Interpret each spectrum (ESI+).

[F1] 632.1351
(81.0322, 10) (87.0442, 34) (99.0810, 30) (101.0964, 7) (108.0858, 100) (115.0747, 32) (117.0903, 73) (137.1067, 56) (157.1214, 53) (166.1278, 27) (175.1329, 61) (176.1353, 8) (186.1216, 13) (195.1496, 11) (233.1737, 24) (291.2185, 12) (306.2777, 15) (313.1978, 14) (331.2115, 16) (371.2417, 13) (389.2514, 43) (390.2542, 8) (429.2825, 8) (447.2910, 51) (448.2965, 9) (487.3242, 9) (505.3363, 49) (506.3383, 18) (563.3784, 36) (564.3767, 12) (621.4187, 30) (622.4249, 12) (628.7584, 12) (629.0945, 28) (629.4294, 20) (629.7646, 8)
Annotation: Low-mass fragments fit 99.0810 C6H11O+, 87.0442 C4H7O2+. It comes off at 682 s.

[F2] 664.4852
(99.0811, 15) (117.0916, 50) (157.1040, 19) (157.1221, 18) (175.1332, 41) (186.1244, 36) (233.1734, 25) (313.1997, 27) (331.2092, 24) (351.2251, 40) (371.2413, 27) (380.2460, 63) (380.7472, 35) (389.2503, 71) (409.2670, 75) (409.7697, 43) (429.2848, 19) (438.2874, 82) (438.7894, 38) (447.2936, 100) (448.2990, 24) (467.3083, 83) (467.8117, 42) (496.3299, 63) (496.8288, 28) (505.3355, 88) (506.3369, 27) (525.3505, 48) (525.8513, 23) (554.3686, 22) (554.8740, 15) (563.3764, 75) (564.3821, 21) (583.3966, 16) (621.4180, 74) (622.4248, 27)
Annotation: Low-mass fragments fit 117.0916 C6H13O2+, 99.0811 C6H11O+. It comes off at 690 s.

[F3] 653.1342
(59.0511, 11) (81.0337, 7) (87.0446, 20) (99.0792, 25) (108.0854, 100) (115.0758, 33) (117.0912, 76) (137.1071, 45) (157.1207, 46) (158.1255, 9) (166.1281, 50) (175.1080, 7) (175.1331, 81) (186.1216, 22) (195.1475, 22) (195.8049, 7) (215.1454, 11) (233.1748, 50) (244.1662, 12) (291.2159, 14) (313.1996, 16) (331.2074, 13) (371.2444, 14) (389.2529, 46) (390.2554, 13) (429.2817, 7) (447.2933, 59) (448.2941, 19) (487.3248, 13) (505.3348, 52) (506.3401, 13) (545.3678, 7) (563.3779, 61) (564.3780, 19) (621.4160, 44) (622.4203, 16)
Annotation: Low-mass fragments fit 137.1071 C8H13N2+, 87.0446 C4H7O2+. It comes off at 693 s.

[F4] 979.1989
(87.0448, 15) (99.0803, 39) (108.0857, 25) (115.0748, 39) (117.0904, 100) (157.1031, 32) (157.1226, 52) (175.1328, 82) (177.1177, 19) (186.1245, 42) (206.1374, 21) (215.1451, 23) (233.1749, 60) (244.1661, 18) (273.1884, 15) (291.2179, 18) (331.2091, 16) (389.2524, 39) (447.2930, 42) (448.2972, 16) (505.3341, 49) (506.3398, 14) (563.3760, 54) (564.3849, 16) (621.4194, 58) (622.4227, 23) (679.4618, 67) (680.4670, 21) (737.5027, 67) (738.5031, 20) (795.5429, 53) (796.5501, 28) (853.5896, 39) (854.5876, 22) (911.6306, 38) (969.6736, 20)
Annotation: Low-mass fragments fit 87.0448 C4H7O2+. It comes off at 698 s.

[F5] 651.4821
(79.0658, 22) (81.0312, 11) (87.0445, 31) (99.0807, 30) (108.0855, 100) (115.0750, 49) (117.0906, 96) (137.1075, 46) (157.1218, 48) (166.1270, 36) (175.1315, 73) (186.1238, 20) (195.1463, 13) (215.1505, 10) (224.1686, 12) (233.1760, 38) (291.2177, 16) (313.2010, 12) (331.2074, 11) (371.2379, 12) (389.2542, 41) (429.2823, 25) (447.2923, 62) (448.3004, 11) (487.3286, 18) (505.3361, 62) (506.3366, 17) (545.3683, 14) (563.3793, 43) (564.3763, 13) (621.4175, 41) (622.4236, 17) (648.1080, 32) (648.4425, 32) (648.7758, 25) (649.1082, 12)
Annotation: Low-mass fragments fit 137.1075 C8H13N2+, 87.0445 C4H7O2+. It comes off at 698 s.

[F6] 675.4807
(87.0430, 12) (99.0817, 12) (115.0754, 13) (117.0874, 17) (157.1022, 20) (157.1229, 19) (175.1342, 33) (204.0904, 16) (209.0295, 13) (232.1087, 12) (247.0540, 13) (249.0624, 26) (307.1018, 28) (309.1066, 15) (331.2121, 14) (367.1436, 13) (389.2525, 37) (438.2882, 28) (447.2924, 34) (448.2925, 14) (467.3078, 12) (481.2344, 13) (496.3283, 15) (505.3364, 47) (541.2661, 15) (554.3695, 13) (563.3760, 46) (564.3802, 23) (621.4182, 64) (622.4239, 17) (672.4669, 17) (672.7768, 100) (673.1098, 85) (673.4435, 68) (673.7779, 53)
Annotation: Low-mass fragments fit 157.1229 C9H17O2+, 157.1022 C12H13+, 87.0430 C4H7O2+. It comes off at 700 s.

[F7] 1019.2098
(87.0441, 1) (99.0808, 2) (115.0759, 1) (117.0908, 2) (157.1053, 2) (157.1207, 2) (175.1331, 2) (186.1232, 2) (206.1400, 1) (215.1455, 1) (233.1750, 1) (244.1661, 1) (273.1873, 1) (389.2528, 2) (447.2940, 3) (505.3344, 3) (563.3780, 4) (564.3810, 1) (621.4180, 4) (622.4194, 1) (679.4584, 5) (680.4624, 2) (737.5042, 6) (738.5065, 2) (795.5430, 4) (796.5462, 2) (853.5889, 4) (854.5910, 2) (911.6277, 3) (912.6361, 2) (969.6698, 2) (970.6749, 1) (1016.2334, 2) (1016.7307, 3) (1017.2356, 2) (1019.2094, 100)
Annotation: Low-mass fragments fit 115.0759 C6H11O2+, 87.0441 C4H7O2+. It comes off at 715 s.

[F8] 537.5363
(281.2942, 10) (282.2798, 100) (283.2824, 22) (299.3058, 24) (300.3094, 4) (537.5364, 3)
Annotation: Fragments: 299.3058 C18H39N2O+, 282.2798 C18H36NO+. Tentatively N-[2-(hexadecanoylamino)ethyl]hexadecanamide, CCCCCCCCCCCCCCCC(=O)NCCNC(=O)CCCCCCCCCCCCCCC or a related isomer (C34H68N2O2, [M+H]+). Likely class: Fatty Acyls. Confidence 0.53. It comes off at 719 s.
Structure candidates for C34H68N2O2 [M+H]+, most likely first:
- N-[2-(hexadecanoylamino)ethyl]hexadecanamide, CCCCCCCCCCCCCCCC(=O)NCCNC(=O)CCCCCCCCCCCCCCC 0.53
- other 0.47

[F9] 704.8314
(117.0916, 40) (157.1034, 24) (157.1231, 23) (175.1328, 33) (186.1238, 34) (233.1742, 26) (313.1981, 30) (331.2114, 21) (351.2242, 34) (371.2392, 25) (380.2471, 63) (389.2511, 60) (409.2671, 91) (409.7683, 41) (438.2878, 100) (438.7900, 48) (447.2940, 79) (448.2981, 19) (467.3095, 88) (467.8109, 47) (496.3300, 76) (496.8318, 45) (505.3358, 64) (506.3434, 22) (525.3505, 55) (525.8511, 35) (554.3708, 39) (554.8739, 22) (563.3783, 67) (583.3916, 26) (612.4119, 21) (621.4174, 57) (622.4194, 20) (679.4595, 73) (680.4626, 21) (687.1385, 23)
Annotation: Low-mass fragments fit 157.1231 C9H17O2+, 117.0916 C6H13O2+. It comes off at 724 s.

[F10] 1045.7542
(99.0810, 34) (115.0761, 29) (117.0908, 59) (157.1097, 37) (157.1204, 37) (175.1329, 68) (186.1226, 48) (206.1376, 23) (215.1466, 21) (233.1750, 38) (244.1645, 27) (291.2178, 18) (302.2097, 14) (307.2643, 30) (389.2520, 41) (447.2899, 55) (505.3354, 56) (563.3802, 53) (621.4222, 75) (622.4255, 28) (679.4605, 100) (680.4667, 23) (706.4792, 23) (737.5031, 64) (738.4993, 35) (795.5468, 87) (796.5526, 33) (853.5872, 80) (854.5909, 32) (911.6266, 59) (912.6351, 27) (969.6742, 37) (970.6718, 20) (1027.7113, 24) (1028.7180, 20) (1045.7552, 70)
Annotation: Low-mass fragments fit 115.0761 C6H11O2+, 99.0810 C6H11O+. It comes off at 735 s.

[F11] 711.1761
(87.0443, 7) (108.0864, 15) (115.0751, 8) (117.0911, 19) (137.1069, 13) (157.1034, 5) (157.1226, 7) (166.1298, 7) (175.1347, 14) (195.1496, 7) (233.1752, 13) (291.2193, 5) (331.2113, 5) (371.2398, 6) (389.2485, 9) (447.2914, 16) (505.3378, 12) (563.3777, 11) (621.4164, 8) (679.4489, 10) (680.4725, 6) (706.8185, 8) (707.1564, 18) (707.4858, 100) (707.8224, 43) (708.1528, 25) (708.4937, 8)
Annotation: Low-mass fragments fit 137.1069 C8H13N2+, 87.0443 C4H7O2+. It comes off at 746 s.

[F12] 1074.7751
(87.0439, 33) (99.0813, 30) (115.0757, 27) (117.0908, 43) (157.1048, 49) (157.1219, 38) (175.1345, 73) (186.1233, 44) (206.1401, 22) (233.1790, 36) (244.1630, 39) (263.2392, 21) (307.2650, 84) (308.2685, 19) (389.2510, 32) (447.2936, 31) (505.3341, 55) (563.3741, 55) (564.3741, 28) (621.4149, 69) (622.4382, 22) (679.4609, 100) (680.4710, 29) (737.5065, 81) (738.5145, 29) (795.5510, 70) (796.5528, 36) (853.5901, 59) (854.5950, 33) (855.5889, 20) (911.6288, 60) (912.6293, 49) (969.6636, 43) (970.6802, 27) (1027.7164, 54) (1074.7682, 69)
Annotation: Low-mass fragments fit 99.0813 C6H11O+, 87.0439 C4H7O2+. It comes off at 759 s.

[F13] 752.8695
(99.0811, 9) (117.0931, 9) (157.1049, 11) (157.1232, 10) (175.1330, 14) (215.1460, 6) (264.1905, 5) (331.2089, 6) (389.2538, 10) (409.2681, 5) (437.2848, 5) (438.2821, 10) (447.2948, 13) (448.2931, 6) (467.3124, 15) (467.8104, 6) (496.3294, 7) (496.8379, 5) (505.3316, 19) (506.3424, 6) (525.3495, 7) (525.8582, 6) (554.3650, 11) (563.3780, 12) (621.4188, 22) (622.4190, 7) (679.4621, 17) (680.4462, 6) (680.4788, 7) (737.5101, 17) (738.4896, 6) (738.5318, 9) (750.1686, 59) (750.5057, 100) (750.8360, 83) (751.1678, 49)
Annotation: Low-mass fragments fit 157.1232 C9H17O2+, 99.0811 C6H11O+. It comes off at 774 s.

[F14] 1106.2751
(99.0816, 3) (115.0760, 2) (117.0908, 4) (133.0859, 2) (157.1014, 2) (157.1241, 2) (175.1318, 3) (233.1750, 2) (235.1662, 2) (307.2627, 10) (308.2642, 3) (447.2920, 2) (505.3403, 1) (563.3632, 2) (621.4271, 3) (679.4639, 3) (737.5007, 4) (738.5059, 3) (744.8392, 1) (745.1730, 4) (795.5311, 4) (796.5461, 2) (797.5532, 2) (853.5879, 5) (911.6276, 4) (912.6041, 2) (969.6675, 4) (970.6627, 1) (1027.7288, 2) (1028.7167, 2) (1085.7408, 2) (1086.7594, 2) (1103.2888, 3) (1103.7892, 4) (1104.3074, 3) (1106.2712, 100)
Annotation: Low-mass fragments fit 157.1014 C12H13+, 115.0760 C6H11O2+, 99.0816 C6H11O+. It comes off at 777 s.

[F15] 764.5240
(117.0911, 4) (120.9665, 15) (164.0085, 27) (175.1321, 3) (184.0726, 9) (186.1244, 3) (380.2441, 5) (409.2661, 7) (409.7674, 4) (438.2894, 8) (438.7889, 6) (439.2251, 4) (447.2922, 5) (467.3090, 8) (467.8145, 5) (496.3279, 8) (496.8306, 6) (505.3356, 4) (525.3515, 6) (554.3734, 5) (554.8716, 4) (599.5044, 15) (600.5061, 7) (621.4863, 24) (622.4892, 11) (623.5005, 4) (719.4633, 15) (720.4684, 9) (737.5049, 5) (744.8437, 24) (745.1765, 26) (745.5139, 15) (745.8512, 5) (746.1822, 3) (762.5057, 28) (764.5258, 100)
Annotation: Precursor loses C2H7N to 719.4633, C2H8NO4P to 623.5005. Fragments: 719.4633 C39H69NaO8P+, 164.0085 C2H8NNaO4P+. Best ion formula, uncertain: C41H76NNaO8P+. Confidence 0.61. It comes off at 786 s.

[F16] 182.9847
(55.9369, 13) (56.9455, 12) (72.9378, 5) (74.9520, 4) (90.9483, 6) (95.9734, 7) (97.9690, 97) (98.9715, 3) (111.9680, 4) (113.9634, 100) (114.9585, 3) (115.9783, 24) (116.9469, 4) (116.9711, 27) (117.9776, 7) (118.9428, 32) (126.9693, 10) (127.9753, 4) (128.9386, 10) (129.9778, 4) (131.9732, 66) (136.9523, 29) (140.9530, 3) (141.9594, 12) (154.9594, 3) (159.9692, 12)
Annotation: Reads as inorganic or metal-containing ion. Confidence 0.80. It comes off at 802 s.

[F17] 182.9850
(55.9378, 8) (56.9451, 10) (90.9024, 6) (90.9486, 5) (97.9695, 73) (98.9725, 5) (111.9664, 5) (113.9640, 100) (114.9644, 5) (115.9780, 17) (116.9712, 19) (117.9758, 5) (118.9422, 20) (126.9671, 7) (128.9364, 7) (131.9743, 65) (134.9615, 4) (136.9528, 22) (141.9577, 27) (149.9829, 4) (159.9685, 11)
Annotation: Reads as inorganic or metal-containing ion. Confidence 0.80. It comes off at 809 s.

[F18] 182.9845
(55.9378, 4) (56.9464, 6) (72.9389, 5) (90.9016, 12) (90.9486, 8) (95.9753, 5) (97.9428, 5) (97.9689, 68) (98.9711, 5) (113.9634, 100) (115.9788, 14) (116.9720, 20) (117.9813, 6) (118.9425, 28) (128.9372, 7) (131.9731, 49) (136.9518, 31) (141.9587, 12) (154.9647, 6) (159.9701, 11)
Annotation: Reads as inorganic or metal-containing ion. Confidence 0.80. It comes off at 811 s.

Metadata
Source given for the study: food metagenome
Instrument: maXis
Preparation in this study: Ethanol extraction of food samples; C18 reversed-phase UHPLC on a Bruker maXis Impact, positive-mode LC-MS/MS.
Material: small bird diets 75
Extract: ethanol
Method: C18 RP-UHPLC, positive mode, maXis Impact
Food group: Mixed_seeds
Title: GFOP - Food - Plate15 grain
Repository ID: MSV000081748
